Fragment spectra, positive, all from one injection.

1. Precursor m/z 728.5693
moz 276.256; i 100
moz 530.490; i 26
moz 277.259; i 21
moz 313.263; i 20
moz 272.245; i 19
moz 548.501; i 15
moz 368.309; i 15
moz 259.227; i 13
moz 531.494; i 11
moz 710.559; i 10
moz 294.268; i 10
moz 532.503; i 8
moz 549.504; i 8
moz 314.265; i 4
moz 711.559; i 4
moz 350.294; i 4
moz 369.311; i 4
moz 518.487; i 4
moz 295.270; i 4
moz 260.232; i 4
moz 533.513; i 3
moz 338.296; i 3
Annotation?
Tentative composition C41H78NO9+. A better scan would help confirm this. Retention 9.2 min.

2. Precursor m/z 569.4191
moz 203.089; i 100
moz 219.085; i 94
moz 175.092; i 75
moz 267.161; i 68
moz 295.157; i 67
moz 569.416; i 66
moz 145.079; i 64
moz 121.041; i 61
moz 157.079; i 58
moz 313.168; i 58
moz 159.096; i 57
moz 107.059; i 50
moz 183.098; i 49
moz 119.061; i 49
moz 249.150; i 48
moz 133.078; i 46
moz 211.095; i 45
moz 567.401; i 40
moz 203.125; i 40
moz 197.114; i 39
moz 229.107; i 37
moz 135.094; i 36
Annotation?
By mass alone: 119.061 C7H7N2+. No confident formula. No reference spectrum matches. Retention 9.3 min.

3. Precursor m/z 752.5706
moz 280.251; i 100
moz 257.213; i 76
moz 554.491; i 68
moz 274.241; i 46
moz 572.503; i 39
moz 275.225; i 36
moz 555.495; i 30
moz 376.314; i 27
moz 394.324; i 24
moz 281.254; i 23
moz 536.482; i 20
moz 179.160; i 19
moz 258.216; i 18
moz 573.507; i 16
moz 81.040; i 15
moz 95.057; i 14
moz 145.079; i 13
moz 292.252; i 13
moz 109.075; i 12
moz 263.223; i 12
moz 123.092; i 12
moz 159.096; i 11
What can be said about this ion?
Tentative composition C43H78NO9+. Another ion of the same compound would help confirm this. Retention 9.3 min.

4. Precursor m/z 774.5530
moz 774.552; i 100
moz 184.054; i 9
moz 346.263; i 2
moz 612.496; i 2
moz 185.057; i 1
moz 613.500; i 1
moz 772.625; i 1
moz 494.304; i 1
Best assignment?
Tentative composition C43H77NNaO9+. A better scan would help confirm this. Retention 9.3 min.

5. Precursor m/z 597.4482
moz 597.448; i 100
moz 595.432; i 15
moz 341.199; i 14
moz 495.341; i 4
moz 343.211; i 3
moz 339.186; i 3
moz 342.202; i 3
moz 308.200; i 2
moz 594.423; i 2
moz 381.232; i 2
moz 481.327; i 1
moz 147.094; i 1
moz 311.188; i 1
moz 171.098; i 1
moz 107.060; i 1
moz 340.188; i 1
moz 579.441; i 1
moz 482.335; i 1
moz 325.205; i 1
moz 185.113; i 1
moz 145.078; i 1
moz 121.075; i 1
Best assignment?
Formula candidates: C33H61N2O7+, score 0.79. Top candidate: [M+H]+ of C33H60N2O7. Under C33H61N2O7+: fragment formulas: 495.341 C27H47N2O6+, 481.327 C26H45N2O6+, 343.211 C18H31O6+, 308.200 C21H26NO+, 107.060 C6H7N2+. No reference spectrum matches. Retention 9.4 min.

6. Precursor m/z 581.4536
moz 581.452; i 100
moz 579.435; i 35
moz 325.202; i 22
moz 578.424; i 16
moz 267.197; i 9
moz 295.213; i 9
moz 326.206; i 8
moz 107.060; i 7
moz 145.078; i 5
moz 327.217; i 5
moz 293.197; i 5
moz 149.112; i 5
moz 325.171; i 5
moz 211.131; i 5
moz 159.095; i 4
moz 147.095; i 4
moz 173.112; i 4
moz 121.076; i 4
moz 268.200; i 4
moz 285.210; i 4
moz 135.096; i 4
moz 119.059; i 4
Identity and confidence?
By mass alone: 107.060 C6H7N2+. No confident formula. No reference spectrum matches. Retention 9.4 min.

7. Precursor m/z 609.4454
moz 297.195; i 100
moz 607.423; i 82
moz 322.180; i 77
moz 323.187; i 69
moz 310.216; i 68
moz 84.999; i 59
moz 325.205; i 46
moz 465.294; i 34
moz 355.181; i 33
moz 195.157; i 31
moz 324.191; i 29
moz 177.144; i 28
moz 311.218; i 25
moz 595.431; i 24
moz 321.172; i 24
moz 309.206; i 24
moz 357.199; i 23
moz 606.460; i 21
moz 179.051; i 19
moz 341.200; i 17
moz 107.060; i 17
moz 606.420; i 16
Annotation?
By mass alone: 107.060 C6H7N2+. No confident formula. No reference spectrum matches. Retention 9.5 min.

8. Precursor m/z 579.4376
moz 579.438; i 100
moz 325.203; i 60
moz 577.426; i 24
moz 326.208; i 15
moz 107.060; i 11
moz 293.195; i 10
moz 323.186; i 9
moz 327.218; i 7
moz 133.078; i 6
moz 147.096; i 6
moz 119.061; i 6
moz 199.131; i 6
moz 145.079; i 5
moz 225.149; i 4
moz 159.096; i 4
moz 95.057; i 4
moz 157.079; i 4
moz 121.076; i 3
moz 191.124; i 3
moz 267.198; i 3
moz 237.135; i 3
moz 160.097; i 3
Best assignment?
By mass alone: 119.061 C7H7N2+. No confident formula. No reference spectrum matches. Retention 9.7 min.

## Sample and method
Source: Sarcophyton glaucum
Instrument: maXis
This injection: extract: dichloromethane-methanol (1:1); material: soft coral crude extract; setting: Turtle Cove; method: C18 reverse phase, ESI positive, maXis; strain: S. glaucum clade D; latitude and longitude as deposited: 7.08 N, 134.26 E
Dataset: Sarcophyton coral samples from Palau
